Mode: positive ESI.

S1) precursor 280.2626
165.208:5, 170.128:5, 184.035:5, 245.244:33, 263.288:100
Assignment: Composition C18H34NO+; not identified further. This scan alone may not settle the call. Much of the strong signal is not assigned to this ion. Elutes at 5272 s.

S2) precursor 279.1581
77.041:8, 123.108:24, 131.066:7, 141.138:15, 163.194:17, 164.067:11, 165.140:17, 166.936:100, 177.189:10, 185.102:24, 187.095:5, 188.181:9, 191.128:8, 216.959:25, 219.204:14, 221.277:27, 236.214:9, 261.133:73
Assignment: Composition C16H23O4+; not identified further. This scan alone may not settle the call. Much of the strong signal is not assigned to this ion. Elutes at 5273 s.

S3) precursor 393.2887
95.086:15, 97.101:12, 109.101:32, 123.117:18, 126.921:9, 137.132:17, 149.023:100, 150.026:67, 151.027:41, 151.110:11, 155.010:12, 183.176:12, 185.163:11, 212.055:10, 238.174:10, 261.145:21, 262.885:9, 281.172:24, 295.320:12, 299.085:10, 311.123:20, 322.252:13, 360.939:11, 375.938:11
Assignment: Low-mass fragments fit 137.132 C10H17+, 123.117 C9H15+, 109.101 C8H13+, 97.101 C7H13+, 95.086 C7H11+. Elutes at 5273 s.

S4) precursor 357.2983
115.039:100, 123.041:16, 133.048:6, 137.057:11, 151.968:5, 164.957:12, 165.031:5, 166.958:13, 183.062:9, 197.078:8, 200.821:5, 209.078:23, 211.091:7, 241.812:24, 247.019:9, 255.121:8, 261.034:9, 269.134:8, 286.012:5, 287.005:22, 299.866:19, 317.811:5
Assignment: Ion C21H41O4+, likely [M+H]+ of C21H40O4; structure open. Elutes at 5282 s.

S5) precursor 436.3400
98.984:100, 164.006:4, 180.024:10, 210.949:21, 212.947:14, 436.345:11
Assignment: Tentative composition C26H46NO4+. This scan alone may not settle the call. Much of the strong signal is not assigned to this ion. Elutes at 5284 s.

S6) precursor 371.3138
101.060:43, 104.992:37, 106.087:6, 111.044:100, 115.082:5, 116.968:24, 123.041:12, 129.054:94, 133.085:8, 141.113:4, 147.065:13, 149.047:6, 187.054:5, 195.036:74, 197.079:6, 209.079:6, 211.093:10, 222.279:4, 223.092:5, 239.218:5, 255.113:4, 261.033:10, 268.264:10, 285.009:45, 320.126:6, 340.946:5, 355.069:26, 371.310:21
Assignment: Ion C22H43O4+, likely [M+H]+ of C22H42O4; structure open. Likely class: Fatty Acyls. Elutes at 5286 s.
Chance of each structure for C22H42O4 [M+H]+: Di(2-ethylhexyl) adipate, CCCCC(CC)COC(=O)CCCCC(=O)OCC(CC)CCCC (30%); Dioctyl adipate, CCCCCCCCOC(=O)CCCCC(=O)OCCCCCCCC (8%); 6-hexadecoxy-6-oxohexanoic acid, CCCCCCCCCCCCCCCCOC(=O)CCCCC(=O)O (3%); something else (59%)
Peak assignments: m/z 101.060 C5H9O2+; m/z 111.044 C6H7O2+; m/z 129.054 C6H9O3+; m/z 147.065 C6H11O4+; m/z 371.310 C22H43O4+ precursor

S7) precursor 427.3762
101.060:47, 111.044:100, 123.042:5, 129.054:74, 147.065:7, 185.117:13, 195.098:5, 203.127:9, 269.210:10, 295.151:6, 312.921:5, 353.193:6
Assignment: Ion C26H51O4+, likely [M+H]+ of C26H50O4; structure open. Elutes at 5289 s.
Chance of each structure for C26H50O4 [M+H]+: bis(8-methylnonyl) hexanedioate, CC(C)CCCCCCCOC(=O)CCCCC(=O)OCCCCCCCC(C)C (21%); didecyl hexanedioate, CCCCCCCCCCOC(=O)CCCCC(=O)OCCCCCCCCCC (8%); bis(5-methyl-2-propan-2-ylhexyl) hexanedioate, CC(C)CCC(COC(=O)CCCCC(=O)OCC(CCC(C)C)C(C)C)C(C)C (3%); something else (68%)
Peak assignments: m/z 101.060 C5H9O2+; m/z 111.044 C6H7O2+; m/z 129.054 C6H9O3+; m/z 147.065 C6H11O4+; m/z 185.117 C10H17O3+; m/z 203.127 C10H19O4+; m/z 269.210 C16H29O3+

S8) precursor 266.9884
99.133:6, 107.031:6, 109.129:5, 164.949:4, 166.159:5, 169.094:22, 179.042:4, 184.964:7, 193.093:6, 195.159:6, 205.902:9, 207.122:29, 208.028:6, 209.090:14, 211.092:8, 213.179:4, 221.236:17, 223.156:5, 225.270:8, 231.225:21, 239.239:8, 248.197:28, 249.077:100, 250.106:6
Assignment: Likely inorganic or metal-containing ion. This scan alone may not settle the call. Elutes at 5296 s.

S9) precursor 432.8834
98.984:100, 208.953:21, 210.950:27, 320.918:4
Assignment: Likely inorganic or metal-containing ion. Elutes at 5300 s.

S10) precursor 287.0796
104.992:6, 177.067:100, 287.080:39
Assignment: Tentative composition C9H21O6P2+. Elutes at 5313 s.
Chance of each structure for C9H20O6P2 [M+H]+: CCC1(COP(C)(=O)OC)COP(C)(=O)OC1 (29%); something else (71%)
Peak assignments: m/z 177.067 C7H14O3P+; m/z 287.080 C9H21O6P2+ precursor

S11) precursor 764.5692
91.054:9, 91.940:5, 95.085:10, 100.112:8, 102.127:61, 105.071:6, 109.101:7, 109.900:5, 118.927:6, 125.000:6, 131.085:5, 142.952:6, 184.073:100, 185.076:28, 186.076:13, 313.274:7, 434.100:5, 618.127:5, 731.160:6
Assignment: Low-mass fragments fit 131.085 C10H11+, 109.101 C8H13+, 102.127 C6H16N+, 100.112 C6H14N+, 95.085 C7H11+, 91.054 C7H7+. Elutes at 5321 s.

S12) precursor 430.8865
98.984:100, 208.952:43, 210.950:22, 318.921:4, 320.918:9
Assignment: Likely inorganic or metal-containing ion. Elutes at 5324 s.

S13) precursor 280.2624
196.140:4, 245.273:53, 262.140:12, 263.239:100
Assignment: Tentative composition C18H34NO+. Elutes at 5338 s.

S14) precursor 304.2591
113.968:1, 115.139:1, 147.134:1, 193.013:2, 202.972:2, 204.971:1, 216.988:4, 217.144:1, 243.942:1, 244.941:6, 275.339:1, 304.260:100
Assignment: Composition C18H35NNaO+; not identified further. Another ion of the same compound would help confirm this. Elutes at 5340 s.

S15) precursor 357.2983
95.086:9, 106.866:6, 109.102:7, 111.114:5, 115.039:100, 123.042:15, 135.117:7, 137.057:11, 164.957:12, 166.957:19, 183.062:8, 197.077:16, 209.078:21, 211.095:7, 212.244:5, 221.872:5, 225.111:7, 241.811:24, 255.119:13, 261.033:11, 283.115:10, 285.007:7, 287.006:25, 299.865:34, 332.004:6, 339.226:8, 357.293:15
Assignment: Ion C21H41O4+, likely [M+H]+ of C21H40O4; structure open. Elutes at 5349 s.

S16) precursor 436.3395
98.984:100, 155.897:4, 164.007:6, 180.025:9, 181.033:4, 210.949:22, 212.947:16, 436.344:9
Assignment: Tentative composition C26H46NO4+. This scan alone may not settle the call. Much of the strong signal is not assigned to this ion. Elutes at 5350 s.

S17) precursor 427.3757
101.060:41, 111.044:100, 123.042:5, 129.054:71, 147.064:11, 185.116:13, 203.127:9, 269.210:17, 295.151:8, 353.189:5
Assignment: Ion C26H51O4+, likely [M+H]+ of C26H50O4; structure open. Likely class: Fatty Acyls. Elutes at 5352 s.
Chance of each structure for C26H50O4 [M+H]+: bis(8-methylnonyl) hexanedioate, CC(C)CCCCCCCOC(=O)CCCCC(=O)OCCCCCCCC(C)C (21%); didecyl hexanedioate, CCCCCCCCCCOC(=O)CCCCC(=O)OCCCCCCCCCC (8%); bis(5-methyl-2-propan-2-ylhexyl) hexanedioate, CC(C)CCC(COC(=O)CCCCC(=O)OCC(CCC(C)C)C(C)C)C(C)C (3%); something else (68%)
Peak assignments: m/z 101.060 C5H9O2+; m/z 111.044 C6H7O2+; m/z 129.054 C6H9O3+; m/z 147.064 C6H11O4+; m/z 185.116 C10H17O3+; m/z 203.127 C10H19O4+; m/z 269.210 C16H29O3+

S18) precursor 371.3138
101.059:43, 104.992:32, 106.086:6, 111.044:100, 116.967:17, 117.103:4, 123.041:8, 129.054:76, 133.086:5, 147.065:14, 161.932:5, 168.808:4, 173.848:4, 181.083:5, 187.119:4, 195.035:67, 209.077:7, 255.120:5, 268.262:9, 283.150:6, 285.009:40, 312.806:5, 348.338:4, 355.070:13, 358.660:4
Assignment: Ion C22H43O4+, likely [M+H]+ of C22H42O4; structure open. Elutes at 5354 s.
Chance of each structure for C22H42O4 [M+H]+: Di(2-ethylhexyl) adipate, CCCCC(CC)COC(=O)CCCCC(=O)OCC(CC)CCCC (30%); Dioctyl adipate, CCCCCCCCOC(=O)CCCCC(=O)OCCCCCCCC (8%); 6-hexadecoxy-6-oxohexanoic acid, CCCCCCCCCCCCCCCCOC(=O)CCCCC(=O)O (3%); something else (59%)
Peak assignments: m/z 101.059 C5H9O2+; m/z 111.044 C6H7O2+; m/z 129.054 C6H9O3+; m/z 147.065 C6H11O4+

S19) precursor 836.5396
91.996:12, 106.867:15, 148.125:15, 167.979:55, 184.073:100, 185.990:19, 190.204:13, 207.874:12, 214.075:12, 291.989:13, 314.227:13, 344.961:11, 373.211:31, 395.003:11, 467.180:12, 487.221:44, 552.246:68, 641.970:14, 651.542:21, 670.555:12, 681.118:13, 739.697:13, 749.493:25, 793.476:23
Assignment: Probably PS 40:6, C46H78NO10P, as [M+H]+. Elutes at 5356 s.

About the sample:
Sample origin: Mus musculus
Acquired on: LTQ Orbitrap Velos
Preparation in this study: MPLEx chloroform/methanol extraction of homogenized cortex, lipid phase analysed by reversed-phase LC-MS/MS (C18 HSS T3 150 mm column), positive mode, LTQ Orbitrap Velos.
Material: brain cortex
Extract: MPLEx chloroform/methanol, lipid phase
Strain: C57BL/6J
Method: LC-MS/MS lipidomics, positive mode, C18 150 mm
Treatment: West Nile virus E218A mutant
Time: 2 days
Data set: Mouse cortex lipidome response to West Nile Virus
Tags: omics, lipidomics, WNV
